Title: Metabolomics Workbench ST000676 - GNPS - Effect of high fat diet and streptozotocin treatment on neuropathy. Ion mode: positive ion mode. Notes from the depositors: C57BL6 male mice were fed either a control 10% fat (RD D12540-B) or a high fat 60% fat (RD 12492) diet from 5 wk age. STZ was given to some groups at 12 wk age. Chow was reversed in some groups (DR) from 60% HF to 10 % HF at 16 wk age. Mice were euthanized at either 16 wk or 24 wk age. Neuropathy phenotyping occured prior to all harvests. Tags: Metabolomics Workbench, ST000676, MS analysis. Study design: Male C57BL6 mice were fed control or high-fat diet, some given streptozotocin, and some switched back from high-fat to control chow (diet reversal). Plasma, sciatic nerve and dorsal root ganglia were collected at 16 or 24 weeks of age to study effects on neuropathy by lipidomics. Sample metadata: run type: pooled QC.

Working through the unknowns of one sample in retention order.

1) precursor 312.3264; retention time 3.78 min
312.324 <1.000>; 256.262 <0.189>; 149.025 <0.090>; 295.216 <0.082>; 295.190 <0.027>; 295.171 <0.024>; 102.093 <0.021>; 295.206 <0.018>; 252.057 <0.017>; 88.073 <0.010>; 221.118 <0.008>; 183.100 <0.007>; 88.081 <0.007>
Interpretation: Tentative composition C20H42NO+.

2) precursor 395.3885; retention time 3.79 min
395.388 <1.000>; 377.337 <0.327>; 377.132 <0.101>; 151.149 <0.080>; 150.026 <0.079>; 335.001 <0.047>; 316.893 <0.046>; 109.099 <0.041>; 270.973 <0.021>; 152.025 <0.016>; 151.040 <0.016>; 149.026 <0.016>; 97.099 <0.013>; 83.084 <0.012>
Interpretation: Tentative composition C26H51O2+. This scan alone may not settle the call.

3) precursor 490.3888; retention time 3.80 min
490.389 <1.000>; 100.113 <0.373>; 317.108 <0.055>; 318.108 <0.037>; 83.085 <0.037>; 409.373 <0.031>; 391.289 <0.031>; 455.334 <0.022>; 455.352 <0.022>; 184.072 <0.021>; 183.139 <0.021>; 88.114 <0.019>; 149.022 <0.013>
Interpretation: Ion C30H52NO4+, likely [M+H]+ of C30H51NO4; structure open. Estimated probability 0.84.
Peak formulas, by exact mass: 490.389: C30H52NO4+ (precursor); 455.352: C30H47O3+ (loss of H2O + NH3); 183.139: C11H19O2+; 100.113: C6H14N+; 83.085: C6H11+

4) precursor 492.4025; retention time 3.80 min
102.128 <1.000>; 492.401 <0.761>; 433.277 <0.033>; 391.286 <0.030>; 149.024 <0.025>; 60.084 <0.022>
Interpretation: Tentative composition C30H54NO4+. Estimated probability 0.81.

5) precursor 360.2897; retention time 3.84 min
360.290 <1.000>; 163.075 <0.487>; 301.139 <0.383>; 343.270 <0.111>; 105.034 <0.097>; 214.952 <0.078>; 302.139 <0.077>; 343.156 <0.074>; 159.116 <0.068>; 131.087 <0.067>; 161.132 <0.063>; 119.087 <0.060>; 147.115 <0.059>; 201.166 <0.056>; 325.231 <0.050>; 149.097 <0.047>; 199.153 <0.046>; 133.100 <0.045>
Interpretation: Tentative composition C23H38NO2+. This scan alone may not settle the call.

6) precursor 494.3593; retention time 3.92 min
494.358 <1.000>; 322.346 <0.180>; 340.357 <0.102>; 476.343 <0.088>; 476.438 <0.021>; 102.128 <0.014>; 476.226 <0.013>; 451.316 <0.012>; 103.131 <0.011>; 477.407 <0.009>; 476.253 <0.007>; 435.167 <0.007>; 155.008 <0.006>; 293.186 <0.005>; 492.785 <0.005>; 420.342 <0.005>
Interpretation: Probably LPE O-20:1, C25H52NO6P, as [M+H]+. Estimated probability 0.88.
Peak formulas, by exact mass: 494.358: C25H53NO6P+ (precursor); 451.316: C23H48O6P+ (loss of C2H5N); 340.357: C22H46NO+; 322.346: C22H44N+; 102.128: C6H16N+

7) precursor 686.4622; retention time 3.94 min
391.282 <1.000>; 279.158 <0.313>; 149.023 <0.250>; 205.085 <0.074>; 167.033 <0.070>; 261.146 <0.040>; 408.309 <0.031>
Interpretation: Tentative composition C40H64NO8+. Another ion of the same compound would help confirm this. Estimated probability 0.76.
Peak formulas, by exact mass: 391.282: C24H39O4+; 279.158: C16H23O4+; 205.085: C12H13O3+; 149.023: C8H5O3+

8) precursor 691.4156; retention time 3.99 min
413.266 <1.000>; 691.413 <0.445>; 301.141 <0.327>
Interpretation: Tentative composition C40H60NaO8+. This scan alone may not settle the call. Estimated probability 0.89.
Peak formulas, by exact mass: 691.413: C40H60NaO8+ (precursor); 301.141: C16H22NaO4+
